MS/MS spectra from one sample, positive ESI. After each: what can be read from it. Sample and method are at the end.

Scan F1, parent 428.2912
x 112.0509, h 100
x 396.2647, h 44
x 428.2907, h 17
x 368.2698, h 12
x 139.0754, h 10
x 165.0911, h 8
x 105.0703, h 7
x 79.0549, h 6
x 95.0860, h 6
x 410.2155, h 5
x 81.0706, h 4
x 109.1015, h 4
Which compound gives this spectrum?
Ion C25H38N3O3+, likely [M+H]+ of C25H37N3O3; structure open. Estimated probability 0.87. RT = 9.4 min.
Peak formulas, by exact mass: 79.0549 C6H7+; 81.0706 C6H9+; 95.0860 C7H11+; 105.0703 C8H9+; 109.1015 C8H13+; 112.0509 C4H6N3O+; 139.0754 C8H11O2+; 165.0911 C10H13O2+; 368.2698 C23H34N3O+ (loss of C2H4O2); 396.2647 C24H34N3O2+ (loss of CH4O); 428.2907 C25H38N3O3+ (precursor)

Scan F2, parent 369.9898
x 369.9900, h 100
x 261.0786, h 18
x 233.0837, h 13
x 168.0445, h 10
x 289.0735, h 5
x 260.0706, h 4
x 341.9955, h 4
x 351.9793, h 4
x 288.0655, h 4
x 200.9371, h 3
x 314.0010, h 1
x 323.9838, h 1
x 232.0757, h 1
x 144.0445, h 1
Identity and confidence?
Best ion formula, uncertain: C18H11BrNO3+. The selected precursor is its M+2 isotope peak. Estimated probability 0.54. RT = 8.6 min

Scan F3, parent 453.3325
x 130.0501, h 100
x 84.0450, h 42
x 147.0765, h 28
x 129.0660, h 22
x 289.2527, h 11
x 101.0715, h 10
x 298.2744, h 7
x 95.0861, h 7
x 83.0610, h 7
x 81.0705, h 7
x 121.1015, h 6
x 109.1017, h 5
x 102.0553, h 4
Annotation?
Ion C25H45N2O5+, likely [M+H]+ of C25H44N2O5; structure open. Class: Carboxylic acids and derivatives. Estimated probability 0.82. RT = 9.4 min.
Peak formulas, by exact mass: 81.0705 C6H9+; 83.0610 C4H7N2+; 84.0450 C4H6NO+; 95.0861 C7H11+; 101.0715 C4H9N2O+; 102.0553 C4H8NO2+; 109.1017 C8H13+; 121.1015 C9H13+; 129.0660 C5H9N2O2+; 130.0501 C5H8NO3+; 147.0765 C5H11N2O3+; 289.2527 C20H33O+; 298.2744 C18H36NO2+

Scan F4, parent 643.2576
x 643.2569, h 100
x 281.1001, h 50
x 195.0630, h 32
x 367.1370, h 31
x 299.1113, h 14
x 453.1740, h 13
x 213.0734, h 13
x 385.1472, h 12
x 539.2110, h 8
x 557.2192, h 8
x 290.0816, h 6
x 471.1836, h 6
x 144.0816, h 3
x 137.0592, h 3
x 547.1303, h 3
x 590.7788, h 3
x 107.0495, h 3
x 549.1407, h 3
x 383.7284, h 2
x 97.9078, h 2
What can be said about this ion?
Likely CC(O)CC(=O)OC(C)CC(=O)OC(C)CC(=O)OC(C)CC(=O)OC(C)CC(=O)OC(C)CC(=O)OC(C)CC(=O)O (C28H44O15, [M+Na]+). Class: Carboxylic acids and derivatives. Estimated probability 0.79. RT = 8.8 min.
Peak formulas, by exact mass: 107.0495 C7H7O+; 137.0592 C8H9O2+; 195.0630 C8H12NaO4+; 213.0734 C8H14NaO5+; 281.1001 C12H18NaO6+; 299.1113 C12H20NaO7+; 367.1370 C16H24NaO8+; 385.1472 C16H26NaO9+; 453.1740 C20H30NaO10+; 471.1836 C20H32NaO11+; 539.2110 C24H36NaO12+; 643.2569 C28H44NaO15+ (precursor)
Chance of each structure for C28H44O15 [M+Na]+: 0.79 CC(O)CC(=O)OC(C)CC(=O)OC(C)CC(=O)OC(C)CC(=O)OC(C)CC(=O)OC(C)CC(=O)OC(C)CC(=O)O; 0.21 none of these

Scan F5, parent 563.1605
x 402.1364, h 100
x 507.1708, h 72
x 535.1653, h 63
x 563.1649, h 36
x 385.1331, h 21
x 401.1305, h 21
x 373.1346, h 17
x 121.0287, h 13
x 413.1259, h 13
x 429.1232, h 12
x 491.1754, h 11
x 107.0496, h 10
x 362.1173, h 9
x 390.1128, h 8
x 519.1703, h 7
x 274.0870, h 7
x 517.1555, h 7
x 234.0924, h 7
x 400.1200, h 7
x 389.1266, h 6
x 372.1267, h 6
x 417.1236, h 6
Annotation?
Best ion formula, uncertain: C36H23N2O5+. Estimated probability 0.62. RT = 9.3 min.
Peak formulas, by exact mass: 107.0496 C7H7O+; 121.0287 C7H5O2+; 234.0924 C16H12NO+; 274.0870 C18H12NO2+; 362.1173 C25H16NO2+; 373.1346 C26H17N2O+; 390.1128 C26H16NO3+; 401.1305 C27H17N2O2+; 402.1364 C27H18N2O2+•; 417.1236 C27H17N2O3+; 429.1232 C28H17N2O3+; 491.1754 C34H23N2O2+ (loss of C2O3); 507.1708 C34H23N2O3+ (loss of C2O2); 517.1555 C35H21N2O3+ (loss of CH2O2); 519.1703 C35H23N2O3+ (loss of CO2); 535.1653 C35H23N2O4+ (loss of CO); 563.1649 C36H23N2O5+ (precursor)

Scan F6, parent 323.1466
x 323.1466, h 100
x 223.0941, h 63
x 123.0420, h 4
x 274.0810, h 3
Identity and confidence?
Ion C15H24NaO6+, likely [M+Na]+ of C15H24O6; structure open. Estimated probability 0.90. RT = 9.3 min.
Peak formulas, by exact mass: 123.0420 C5H8NaO2+; 223.0941 C10H16NaO4+; 323.1466 C15H24NaO6+ (precursor)

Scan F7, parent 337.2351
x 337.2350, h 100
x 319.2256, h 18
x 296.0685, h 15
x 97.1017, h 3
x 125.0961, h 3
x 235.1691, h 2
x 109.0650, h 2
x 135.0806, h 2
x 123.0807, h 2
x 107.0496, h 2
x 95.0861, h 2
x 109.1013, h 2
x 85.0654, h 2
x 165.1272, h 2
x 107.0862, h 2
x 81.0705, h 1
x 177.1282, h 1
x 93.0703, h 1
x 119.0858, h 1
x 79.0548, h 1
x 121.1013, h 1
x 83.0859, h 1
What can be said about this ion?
Best ion formula, uncertain: C18H34NaO4+. Estimated probability 0.59. RT = 9.1 min.
Peak formulas, by exact mass: 79.0548 C6H7+; 81.0705 C6H9+; 83.0859 C6H11+; 85.0654 C5H9O+; 93.0703 C7H9+; 95.0861 C7H11+; 97.1017 C7H13+; 107.0496 C7H7O+; 107.0862 C8H11+; 109.0650 C7H9O+; 109.1013 C8H13+; 119.0858 C9H11+; 121.1013 C9H13+; 123.0807 C8H11O+; 125.0961 C8H13O+; 135.0806 C9H11O+; 165.1272 C11H17O+; 177.1282 C12H17O+; 235.1691 C15H23O2+; 319.2256 C18H32NaO3+ (loss of H2O); 337.2350 C18H34NaO4+ (precursor)

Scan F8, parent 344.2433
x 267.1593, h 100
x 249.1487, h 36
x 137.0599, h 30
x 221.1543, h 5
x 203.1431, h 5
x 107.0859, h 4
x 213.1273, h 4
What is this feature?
Ion C18H34NO5+, likely [M+NH4]+ of C18H30O5; structure open. Estimated probability 0.85. RT = 9.0 min.
Peak formulas, by exact mass: 107.0859 C8H11+; 137.0599 C8H9O2+; 213.1273 C15H17O+; 249.1487 C15H21O3+ (loss of C3H13NO2); 267.1593 C15H23O4+ (loss of C3H11NO)

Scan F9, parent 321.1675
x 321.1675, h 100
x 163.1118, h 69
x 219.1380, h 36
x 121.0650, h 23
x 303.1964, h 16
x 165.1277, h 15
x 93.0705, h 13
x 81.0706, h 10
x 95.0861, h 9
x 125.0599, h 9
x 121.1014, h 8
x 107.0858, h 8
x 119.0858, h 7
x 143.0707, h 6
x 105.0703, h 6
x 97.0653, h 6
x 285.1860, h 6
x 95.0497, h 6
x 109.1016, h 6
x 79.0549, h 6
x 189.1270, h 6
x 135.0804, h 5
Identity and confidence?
[M+Na]+ of C16H26O5; best candidate, uncertain: Artemether, COC1OC2OC3(C)CCC4C(C)CCC(C1C)C24OO3. Estimated probability 0.58. RT = 9.2 min.
Peak formulas, by exact mass: 79.0549 C6H7+; 81.0706 C6H9+; 93.0705 C7H9+; 95.0497 C6H7O+; 95.0861 C7H11+; 97.0653 C6H9O+; 105.0703 C8H9+; 107.0858 C8H11+; 109.1016 C8H13+; 119.0858 C9H11+; 121.0650 C8H9O+; 121.1014 C9H13+; 125.0599 C7H9O2+; 135.0804 C9H11O+; 143.0707 C7H11O3+; 163.1118 C11H15O+; 165.1277 C11H17O+; 189.1270 C13H17O+; 219.1380 C14H19O2+; 321.1675 C16H26NaO5+ (precursor)
Chance of each structure for C16H26O5 [M+Na]+: 0.58 Artemether, COC1OC2OC3(C)CCC4C(C)CCC(C1C)C24OO3; 0.42 none of these

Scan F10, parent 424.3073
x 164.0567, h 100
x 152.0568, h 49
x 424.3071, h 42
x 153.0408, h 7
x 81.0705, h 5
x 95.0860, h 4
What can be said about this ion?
Best ion formula, uncertain: C25H38N5O+. Estimated probability 0.54. RT = 9.4 min.
Peak formulas, by exact mass: 81.0705 C6H9+; 95.0860 C7H11+; 152.0568 C5H6N5O+; 164.0567 C6H6N5O+; 424.3071 C25H38N5O+ (precursor)
Chance of each structure for C25H37N5O [M+H]+: 0.17 C=C1CCCC2C1(C)CCC(C)C2(C)CCC1(C)CCn2cnc3ncnc(c32)N1O; 0.06 C=C1CCC2C(C)(C)CCCC2(C)C1CCC(C)=CCn1c(=O)[nH]c2ncnc(N)c21 (in silico); 0.77 none of these

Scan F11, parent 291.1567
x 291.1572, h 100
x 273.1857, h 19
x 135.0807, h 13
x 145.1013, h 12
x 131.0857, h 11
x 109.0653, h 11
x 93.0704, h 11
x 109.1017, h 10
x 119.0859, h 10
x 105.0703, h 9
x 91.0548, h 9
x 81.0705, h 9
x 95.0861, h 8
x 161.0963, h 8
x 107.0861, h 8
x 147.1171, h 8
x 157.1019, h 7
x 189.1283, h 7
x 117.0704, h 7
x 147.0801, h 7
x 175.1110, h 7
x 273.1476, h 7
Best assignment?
Best ion formula, uncertain: C15H24NaO4+. Estimated probability 0.57. RT = 8.6 min.
Peak formulas, by exact mass: 81.0705 C6H9+; 91.0548 C7H7+; 93.0704 C7H9+; 95.0861 C7H11+; 105.0703 C8H9+; 107.0861 C8H11+; 109.0653 C7H9O+; 109.1017 C8H13+; 117.0704 C9H9+; 119.0859 C9H11+; 131.0857 C10H11+; 135.0807 C9H11O+; 145.1013 C11H13+; 147.0801 C10H11O+; 147.1171 C11H15+; 157.1019 C12H13+; 161.0963 C11H13O+; 189.1283 C13H17O+; 273.1476 C15H22NaO3+ (loss of H2O); 291.1572 C15H24NaO4+ (precursor)

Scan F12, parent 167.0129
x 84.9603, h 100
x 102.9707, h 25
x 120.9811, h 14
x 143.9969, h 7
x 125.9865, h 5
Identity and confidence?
Likely inorganic or metal-containing ion. Estimated probability 0.80. RT = 8.8 min

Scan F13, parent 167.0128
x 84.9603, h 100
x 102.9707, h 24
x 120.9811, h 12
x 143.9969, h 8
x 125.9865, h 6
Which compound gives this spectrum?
Likely inorganic or metal-containing ion. Estimated probability 0.80. RT = 9.3 min

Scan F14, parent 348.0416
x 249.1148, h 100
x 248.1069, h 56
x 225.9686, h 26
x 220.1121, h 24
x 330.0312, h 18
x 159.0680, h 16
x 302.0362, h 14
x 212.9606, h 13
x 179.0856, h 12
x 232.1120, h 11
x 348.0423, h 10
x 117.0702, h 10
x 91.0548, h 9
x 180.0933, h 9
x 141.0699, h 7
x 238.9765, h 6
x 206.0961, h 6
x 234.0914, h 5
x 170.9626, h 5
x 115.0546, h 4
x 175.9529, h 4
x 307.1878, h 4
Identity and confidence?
Neutral losses: H2O to 330.0312, CH2O2 to 302.0362. Fragments with one fitting formula: 141.0699 C11H9+, 117.0702 C9H9+, 91.0548 C7H7+. RT = 9.3 min

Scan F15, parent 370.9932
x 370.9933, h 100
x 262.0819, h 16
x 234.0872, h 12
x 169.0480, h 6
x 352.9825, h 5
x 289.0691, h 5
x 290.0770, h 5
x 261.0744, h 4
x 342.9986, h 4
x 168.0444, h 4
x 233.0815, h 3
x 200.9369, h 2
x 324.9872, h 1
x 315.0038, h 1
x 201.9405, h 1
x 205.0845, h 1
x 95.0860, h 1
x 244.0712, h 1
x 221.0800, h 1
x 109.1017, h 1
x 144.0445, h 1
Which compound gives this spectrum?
Neutral losses: H2O to 352.9825, CO to 342.9986. RT = 8.9 min

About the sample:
Source given for the study: environmental samples
Mass spectrometer: Q Exactive
Preparation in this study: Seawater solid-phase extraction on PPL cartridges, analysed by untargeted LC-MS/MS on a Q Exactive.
Material: coastal sea water DOM
Extract: PPL solid-phase extraction
Title: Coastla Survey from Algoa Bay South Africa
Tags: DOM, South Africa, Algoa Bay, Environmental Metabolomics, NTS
